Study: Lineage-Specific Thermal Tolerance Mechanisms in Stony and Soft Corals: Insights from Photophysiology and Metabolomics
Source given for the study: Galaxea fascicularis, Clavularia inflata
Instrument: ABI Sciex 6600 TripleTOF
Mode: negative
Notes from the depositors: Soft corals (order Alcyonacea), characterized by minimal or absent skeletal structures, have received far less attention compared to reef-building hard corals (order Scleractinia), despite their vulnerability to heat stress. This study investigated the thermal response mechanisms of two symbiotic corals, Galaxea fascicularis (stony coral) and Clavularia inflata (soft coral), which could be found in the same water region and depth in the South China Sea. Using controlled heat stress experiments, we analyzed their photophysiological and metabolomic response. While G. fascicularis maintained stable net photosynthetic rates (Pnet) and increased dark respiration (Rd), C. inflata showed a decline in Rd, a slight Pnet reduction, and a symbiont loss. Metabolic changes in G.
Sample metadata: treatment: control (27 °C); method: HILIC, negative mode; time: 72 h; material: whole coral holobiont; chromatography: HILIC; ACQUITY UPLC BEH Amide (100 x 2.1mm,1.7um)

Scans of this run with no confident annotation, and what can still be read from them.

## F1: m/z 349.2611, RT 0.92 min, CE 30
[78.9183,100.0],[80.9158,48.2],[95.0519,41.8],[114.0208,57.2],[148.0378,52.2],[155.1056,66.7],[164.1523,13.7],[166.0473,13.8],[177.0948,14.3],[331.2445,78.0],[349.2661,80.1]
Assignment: Fragments with one fitting formula: 114.0208 C4H4NO3-, 95.0519 C6H7O-. Formula: undetermined. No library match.

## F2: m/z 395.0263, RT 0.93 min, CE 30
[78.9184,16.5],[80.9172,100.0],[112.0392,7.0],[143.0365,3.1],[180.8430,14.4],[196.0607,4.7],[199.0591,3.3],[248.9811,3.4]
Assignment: Likely inorganic or metal-containing ion.

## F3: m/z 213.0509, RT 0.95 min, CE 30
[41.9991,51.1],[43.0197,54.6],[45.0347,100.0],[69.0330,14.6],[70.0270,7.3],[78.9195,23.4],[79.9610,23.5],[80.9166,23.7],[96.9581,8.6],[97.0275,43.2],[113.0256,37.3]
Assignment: Formula candidates: C8H9N2O5- (67% of fragment height). If right, neutral C8H10N2O5, [M-H]-. Under C8H9N2O5-: fragments: 113.0256 C5H5O3-, 97.0275 C5H5O2-, 69.0330 C4H5O-, 45.0347 C2H5O-, 43.0197 C2H3O-, 41.9991 CNO-. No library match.

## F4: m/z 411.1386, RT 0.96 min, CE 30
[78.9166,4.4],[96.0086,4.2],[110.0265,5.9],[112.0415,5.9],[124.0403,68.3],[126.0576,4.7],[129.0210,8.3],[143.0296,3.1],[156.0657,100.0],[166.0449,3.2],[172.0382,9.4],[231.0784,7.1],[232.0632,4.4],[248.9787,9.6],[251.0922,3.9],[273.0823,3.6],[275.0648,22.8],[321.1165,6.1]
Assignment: Fragments with one fitting formula: 112.0415 C5H6NO2-. Formula: undetermined. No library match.

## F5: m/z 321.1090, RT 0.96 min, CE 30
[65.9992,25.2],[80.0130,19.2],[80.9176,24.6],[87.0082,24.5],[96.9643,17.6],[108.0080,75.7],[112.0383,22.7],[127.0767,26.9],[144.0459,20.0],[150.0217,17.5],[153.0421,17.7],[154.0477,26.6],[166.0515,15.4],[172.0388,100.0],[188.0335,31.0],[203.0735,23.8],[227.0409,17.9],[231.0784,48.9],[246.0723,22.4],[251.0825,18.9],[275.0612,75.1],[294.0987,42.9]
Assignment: Mass differences fit HCN to 294.0987. Fragments with one fitting formula: 87.0082 C3H3O3-. Formula: undetermined. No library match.

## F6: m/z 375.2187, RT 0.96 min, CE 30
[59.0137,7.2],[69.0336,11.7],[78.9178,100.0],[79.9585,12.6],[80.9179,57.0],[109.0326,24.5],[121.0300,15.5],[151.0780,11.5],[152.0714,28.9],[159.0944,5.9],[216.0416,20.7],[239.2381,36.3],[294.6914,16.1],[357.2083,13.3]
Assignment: Mass differences fit H2O to 357.2083. Fragments with one fitting formula: 59.0137 C2H3O2-. Formula: undetermined. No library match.

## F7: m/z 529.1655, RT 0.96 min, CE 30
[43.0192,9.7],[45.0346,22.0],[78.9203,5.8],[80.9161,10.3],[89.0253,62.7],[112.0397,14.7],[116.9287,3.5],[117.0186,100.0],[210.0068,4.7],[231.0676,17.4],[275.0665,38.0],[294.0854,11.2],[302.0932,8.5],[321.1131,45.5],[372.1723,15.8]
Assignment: Fragments with one fitting formula: 45.0346 C2H5O-, 43.0192 C2H3O-. Formula candidates: C22H29N2O13- (87% of fragment height). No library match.

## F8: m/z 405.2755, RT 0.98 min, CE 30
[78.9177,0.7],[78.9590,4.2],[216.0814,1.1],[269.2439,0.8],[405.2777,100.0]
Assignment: Best ion formula, uncertain: C21H42O5P-.
Structure candidates for C21H43O5P [M-H]-, most likely first: 1-octadecoxyprop-1-enyl dihydrogen phosphate, CC=C(OCCCCCCCCCCCCCCCCCC)OP(=O)(O)O (0.26) | something else (0.74)
Peaks: 78.9590 O3P- | 405.2777 precursor

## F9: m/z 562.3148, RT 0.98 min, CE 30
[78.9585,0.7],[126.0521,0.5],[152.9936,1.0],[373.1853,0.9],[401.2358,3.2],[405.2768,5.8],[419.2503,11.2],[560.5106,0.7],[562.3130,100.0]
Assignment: Best ion formula, uncertain: C27H49NO9P-. A better scan would help confirm this.

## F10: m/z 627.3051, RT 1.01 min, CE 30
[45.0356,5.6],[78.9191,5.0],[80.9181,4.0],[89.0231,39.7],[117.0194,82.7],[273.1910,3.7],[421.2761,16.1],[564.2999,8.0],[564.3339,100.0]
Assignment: Fragments with one fitting formula: 89.0231 C3H5O3-, 45.0356 C2H5O-. Formula: undetermined. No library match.

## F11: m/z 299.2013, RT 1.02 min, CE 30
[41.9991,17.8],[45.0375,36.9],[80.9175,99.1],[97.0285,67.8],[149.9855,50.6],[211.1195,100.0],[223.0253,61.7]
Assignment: Best ion formula, uncertain: C20H27O2-. This ion alone may not settle the call. Some main peaks are unassigned, so the spectrum may be mixed.

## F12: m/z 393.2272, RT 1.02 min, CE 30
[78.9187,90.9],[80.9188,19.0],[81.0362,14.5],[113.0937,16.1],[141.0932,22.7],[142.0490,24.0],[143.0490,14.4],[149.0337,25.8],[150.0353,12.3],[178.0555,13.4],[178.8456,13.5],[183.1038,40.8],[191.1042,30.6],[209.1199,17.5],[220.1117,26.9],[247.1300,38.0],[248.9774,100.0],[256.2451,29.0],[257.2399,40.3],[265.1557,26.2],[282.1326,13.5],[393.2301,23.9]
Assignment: Best ion formula, uncertain: C22H33O6-. This ion alone may not settle the call. Some main peaks are unassigned, so the spectrum may be mixed.

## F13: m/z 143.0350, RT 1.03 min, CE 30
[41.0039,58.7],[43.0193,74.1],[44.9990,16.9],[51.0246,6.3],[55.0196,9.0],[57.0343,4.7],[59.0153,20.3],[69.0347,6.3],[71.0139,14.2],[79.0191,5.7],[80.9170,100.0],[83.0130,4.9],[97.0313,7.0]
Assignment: The ion is C6H7O4-.
Peaks: 41.0039 C2HO- (C4H6O3 lost) | 43.0193 C2H3O- (C4H4O3 lost) | 44.9990 CHO2- (C5H6O2 lost) | 51.0246 C4H3- (C2H4O4 lost) | 55.0196 C3H3O- (C3H4O3 lost) | 57.0343 C3H5O- (C3H2O3 lost) | 59.0153 C2H3O2- (C4H4O2 lost) | 69.0347 C4H5O- (C2H2O3 lost) | 71.0139 C3H3O2- (C3H4O2 lost) | 79.0191 C5H3O- (CH2O2 + H2O lost) | 83.0130 C4H3O2- (C2H4O2 lost) | 97.0313 C5H5O2- (CH2O2 lost)

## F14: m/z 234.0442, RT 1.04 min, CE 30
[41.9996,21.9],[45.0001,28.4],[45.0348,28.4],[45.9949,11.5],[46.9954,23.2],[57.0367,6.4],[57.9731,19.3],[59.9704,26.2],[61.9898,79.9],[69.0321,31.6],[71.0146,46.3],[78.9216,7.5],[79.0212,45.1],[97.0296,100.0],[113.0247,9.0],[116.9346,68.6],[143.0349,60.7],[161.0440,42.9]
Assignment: Fragments with one fitting formula: 71.0146 C3H3O2-, 45.0348 C2H5O-. Formula: undetermined. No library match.

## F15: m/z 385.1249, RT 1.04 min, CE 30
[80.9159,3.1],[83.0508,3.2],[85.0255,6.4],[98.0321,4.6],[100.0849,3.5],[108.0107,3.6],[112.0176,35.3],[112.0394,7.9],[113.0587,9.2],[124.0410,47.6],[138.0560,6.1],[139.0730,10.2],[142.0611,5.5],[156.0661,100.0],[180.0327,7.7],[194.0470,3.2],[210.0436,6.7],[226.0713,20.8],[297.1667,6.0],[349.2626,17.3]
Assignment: Formula: undetermined. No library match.

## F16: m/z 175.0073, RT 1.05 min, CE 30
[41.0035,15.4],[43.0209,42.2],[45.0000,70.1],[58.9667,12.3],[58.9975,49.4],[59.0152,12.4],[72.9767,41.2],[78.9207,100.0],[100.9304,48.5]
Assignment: Fragments with one fitting formula: 59.0152 C2H3O2-, 41.0035 C2HO-. Formula: undetermined. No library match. The spectrum may be mixed.

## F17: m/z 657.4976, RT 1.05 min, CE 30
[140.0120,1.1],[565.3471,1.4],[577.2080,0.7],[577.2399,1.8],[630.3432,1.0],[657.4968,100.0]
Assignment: Best ion formula, uncertain: C36H70N2O6P-. A better scan would help confirm this.

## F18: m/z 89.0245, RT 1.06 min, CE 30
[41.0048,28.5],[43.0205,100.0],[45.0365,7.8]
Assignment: The ion is C3H5O3-. Class: Hydroxy acids and derivatives.
Peaks: 41.0048 C2HO- (CH4O2 lost) | 43.0205 C2H3O- (CH2O2 lost)

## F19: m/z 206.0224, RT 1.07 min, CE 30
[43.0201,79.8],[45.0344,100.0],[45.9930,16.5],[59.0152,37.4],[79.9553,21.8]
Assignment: Best ion formula, uncertain: C7H9ClNO4-. This ion alone may not settle the call.
Peaks: 43.0201 C2H3O- (C5H6ClNO3 lost) | 45.0344 C2H5O- (C5H4ClNO3 lost) | 59.0152 C2H3O2- (C5H6ClNO2 lost)

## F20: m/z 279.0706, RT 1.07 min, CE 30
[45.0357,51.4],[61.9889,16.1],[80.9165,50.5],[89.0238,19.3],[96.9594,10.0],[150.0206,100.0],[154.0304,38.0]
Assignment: Best ion formula, uncertain: C10H15O9-. This ion alone may not settle the call. Some main peaks are unassigned, so the spectrum may be mixed.

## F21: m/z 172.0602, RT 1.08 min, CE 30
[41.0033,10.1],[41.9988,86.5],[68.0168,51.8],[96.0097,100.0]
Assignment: Best ion formula, uncertain: C7H10NO4-. The spectrum may be mixed.
Peaks: 41.0033 C2HO- (C5H9NO3 lost) | 41.9988 CNO- (C6H10O3 lost) | 96.0097 C4H2NO2- (C3H8O2 lost)

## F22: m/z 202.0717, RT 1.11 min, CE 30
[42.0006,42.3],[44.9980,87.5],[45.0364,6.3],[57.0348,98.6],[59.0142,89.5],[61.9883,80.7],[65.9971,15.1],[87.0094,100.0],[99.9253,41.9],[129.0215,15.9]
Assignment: Best ion formula, uncertain: C8H12NO5-.
Peaks: 44.9980 CHO2- (C7H11NO3 lost) | 45.0364 C2H5O- (C6H7NO4 lost) | 57.0348 C3H5O- (C5H7NO4 lost) | 59.0142 C2H3O2- (C6H9NO3 lost) | 65.9971 C3NO- (C5H12O4 lost) | 87.0094 C3H3O3- (C5H9NO2 lost)
